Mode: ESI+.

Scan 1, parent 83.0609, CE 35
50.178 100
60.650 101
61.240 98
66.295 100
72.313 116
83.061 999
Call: Tentative composition C4H7N2+. May be an in-source fragment. tR 341 s.

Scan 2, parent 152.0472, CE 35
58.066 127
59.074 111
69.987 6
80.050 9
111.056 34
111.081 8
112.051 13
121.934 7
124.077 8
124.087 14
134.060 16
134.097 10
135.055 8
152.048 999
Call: Fragments with one fitting formula: 80.050 C5H6N+, 58.066 C3H8N+. Formula candidates: C4H11NO3P+ (42% of fragment height). tR 326 s.

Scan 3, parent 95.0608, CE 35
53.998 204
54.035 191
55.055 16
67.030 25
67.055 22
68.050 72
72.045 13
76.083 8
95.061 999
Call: Mass differences fit HCN to 68.050, C2H4 to 67.030. Fragment formulas: 68.050 C4H6N+, 67.030 C3H3N2+, 55.055 C4H7+, 54.035 C3H4N+. The ion is C5H7N2+. tR 328 s.

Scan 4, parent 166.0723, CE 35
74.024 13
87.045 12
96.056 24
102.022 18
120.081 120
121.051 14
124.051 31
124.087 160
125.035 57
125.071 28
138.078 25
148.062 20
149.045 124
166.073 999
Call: Mass differences fit NH3 to 149.045, H2O to 148.062, CO to 138.078. Assigned ions: 149.045 C6H5N4O+, 124.051 C5H6N3O+. Likely formula C6H7N5O ([M+H]+, ion C6H8N5O+). tR 334 s.
Candidates for C6H7N5O [M+H]+, with the chance of each: 2-amino-7,8-dihydro-3H-pteridin-4-one, Nc1nc2c(c(=O)[nH]1)N=CCN2, p=0.14; Nc1nc(=O)c2[nH]cc(N)c2[nH]1 (in silico), p=0.03; not listed, p=0.83

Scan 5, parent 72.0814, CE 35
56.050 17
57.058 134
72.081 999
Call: The ion is C4H10N+. May be an in-source fragment. tR 317 s.

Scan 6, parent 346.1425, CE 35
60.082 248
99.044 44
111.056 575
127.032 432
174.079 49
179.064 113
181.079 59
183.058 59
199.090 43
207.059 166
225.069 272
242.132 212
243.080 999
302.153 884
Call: Mass differences fit CO2 to 302.153. Fragments with one fitting formula: 60.082 C3H10N+. Formula candidates: C14H24N3O5S+ (100% of fragment height). tR 319 s.

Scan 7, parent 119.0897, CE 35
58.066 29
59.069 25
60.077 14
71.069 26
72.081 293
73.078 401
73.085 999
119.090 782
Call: Mass differences fit CH2O2 to 73.085. The ion is C5H12NO2+. The selected precursor is its M+1 isotope peak. tR 336 s.

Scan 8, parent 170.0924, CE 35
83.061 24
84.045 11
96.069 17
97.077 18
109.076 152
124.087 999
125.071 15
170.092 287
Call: Mass differences fit CH2O2 to 124.087. Fragments: 124.087 C6H10N3+, 109.076 C6H9N2+. Likely 1-Methyl-L-histidine, Cn1cnc(CC(N)C(=O)O)c1 (C7H11N3O2, [M+H]+). Class: Carboxylic acids and derivatives. tR 313 s.
Candidates for C7H11N3O2 [M+H]+, with the chance of each: 1-Methyl-L-histidine, Cn1cnc(CC(N)C(=O)O)c1, p=0.79; 3-methylhistidine, Cn1cncc1CC(N)C(=O)O, p=0.04; not listed, p=0.17

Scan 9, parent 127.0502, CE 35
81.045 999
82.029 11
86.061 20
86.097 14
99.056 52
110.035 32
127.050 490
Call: Mass differences fit CH2O2 to 81.045. Fragment formulas: 99.056 C4H7N2O+, 81.045 C4H5N2+. Tentatively 4-imidazoleacetic acid, O=C(O)Cc1cnc[nH]1 (C5H6N2O2, [M+H]+). Class: Azoles. tR 338 s.
Candidates for C5H6N2O2 [M+H]+, with the chance of each: 4-imidazoleacetic acid, O=C(O)Cc1cnc[nH]1, p=0.51; not listed, p=0.49

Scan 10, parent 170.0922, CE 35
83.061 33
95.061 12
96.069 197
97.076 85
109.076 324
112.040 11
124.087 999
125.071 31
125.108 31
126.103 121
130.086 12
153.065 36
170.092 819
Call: Mass differences fit CO2 to 126.103, CH2O2 to 124.087. Likely 1-Methyl-L-histidine, Cn1cnc(CC(N)C(=O)O)c1 (C7H11N3O2, [M+H]+). Class: Carboxylic acids and derivatives. tR 336 s.
Candidates for C7H11N3O2 [M+H]+, with the chance of each: 1-Methyl-L-histidine, Cn1cnc(CC(N)C(=O)O)c1, p=0.77; 3-methylhistidine, Cn1cncc1CC(N)C(=O)O, p=0.04; not listed, p=0.19

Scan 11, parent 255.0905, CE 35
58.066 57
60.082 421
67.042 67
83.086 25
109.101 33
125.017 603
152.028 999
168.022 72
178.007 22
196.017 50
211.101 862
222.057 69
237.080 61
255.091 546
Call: Mass differences fit CO2 to 211.101. Fragments with one fitting formula: 60.082 C3H10N+, 58.066 C3H8N+. Formula candidates: C10H15N4O2S+ (89% of fragment height). tR 328 s.

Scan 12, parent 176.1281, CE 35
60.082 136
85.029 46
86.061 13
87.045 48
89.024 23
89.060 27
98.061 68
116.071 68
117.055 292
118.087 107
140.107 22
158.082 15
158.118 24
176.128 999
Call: Mass differences fit C3H9N to 117.055. Fragment formulas: 117.055 C5H9O3+, 60.082 C3H10N+. Likely formula C8H18NO3 ([M]+, ion C8H18NO3+). tR 315 s.

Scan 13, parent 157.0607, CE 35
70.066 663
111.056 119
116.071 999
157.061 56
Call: Mass differences fit CH2O2 to 111.056. Main product ions: 111.056 C5H7N2O+, 70.066 C4H8N+. Tentative composition C6H9N2O3+. Some main peaks are unassigned, so the spectrum may be mixed. tR 332 s.

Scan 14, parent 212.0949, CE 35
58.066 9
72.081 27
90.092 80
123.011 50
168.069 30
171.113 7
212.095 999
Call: Main product ions: 168.069 C5H14NO3S+, 123.011 C3H7O3S+, 90.092 C4H12NO+. The ion is C7H18NO4S+. Class: Organic sulfonic acids and derivatives. tR 334 s.
Candidates for C7H17NO4S [M+H]+, with the chance of each: C[N+](C)(CCO)CCCS(=O)(=O)[O-], p=0.30; not listed, p=0.70

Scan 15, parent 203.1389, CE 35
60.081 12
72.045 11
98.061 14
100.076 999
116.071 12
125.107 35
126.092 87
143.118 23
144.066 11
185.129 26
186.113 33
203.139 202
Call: Fragment formulas: 126.092 C7H12NO+, 100.076 C5H10NO+. Tentatively N-Acetylisoputreanine, CC(=O)NCCCNCCCC(=O)O (C9H18N2O3, [M+H]+). Class: Carboxylic acids and derivatives. tR 334 s.
Candidates for C9H18N2O3 [M+H]+, with the chance of each: N-Acetylisoputreanine, CC(=O)NCCCNCCCC(=O)O, p=0.68; not listed, p=0.32
